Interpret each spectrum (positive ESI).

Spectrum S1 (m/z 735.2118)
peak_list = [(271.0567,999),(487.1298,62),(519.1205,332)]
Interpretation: Formula candidates: C28H40N4O17P+ (100% of fragment height). It comes off at 3561 s. CE 35.

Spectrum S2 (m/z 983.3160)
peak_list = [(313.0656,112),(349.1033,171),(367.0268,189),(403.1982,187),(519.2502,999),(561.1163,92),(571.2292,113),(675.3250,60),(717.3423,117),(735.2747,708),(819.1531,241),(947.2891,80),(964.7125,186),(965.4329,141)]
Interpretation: Tentative composition C46H56NaO22+. (p = 0.57). It comes off at 3582 s. CE 35.
Assigned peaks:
735.2747 C41H44NaO11+
571.2292 C32H36NaO8+
561.1163 C15H29O22+
519.2502 C33H36NaO4+
367.0268 C13H12NaO11+
349.1033 C19H18NaO5+

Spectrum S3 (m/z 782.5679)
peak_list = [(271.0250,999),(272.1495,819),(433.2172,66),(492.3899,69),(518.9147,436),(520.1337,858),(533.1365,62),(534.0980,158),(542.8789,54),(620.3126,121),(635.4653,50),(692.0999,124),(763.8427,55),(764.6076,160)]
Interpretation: Tentative composition C44H81NO8P+. Much of the strong signal is not assigned to this ion. It comes off at 3610 s. CE 35.

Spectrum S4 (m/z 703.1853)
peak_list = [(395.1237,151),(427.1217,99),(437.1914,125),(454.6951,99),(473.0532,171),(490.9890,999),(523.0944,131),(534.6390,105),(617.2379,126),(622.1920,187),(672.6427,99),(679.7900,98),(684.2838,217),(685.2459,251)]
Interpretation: Formula candidates: C36H34N4NaO6P2+ (55% of fragment height). It comes off at 3624 s. CE 35.

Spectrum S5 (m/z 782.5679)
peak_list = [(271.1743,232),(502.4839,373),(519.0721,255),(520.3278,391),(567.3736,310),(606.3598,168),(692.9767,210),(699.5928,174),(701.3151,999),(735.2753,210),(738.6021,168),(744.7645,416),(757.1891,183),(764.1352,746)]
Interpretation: Tentative composition C44H81NO8P+. A better scan would help confirm this. Much of the strong signal is not assigned to this ion. It comes off at 3671 s. CE 35.

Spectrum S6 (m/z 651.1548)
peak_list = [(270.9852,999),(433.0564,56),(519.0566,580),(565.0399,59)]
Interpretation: Composition C29H31O17+; not identified further. A better scan would help confirm this. It comes off at 3705 s. CE 35.

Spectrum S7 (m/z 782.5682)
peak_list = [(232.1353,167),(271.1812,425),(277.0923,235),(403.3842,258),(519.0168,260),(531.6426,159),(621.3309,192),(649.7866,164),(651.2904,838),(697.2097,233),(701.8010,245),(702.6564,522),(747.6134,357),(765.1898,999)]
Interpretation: Tentative composition C44H81NO8P+. Much of the strong signal is not assigned to this ion. It comes off at 3724 s. CE 35.

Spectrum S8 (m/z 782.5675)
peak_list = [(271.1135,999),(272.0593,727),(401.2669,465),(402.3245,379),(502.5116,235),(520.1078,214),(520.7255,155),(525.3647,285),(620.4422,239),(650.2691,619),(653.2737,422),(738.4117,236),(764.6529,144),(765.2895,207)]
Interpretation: Tentative composition C44H81NO8P+. A better scan would help confirm this. It comes off at 3752 s. CE 35.

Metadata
Listed for the study as a whole: Petroselinum crispum, blank sample
Instrument: LTQ-FT (Thermo Fisher Scientific)
Run details: treatment: greenhouse grown, 34S labeled; organism: Petroselinum crispum; cultivar: Paramount; tissue: shoot
Study: LC-MS analysis of parsley
Repository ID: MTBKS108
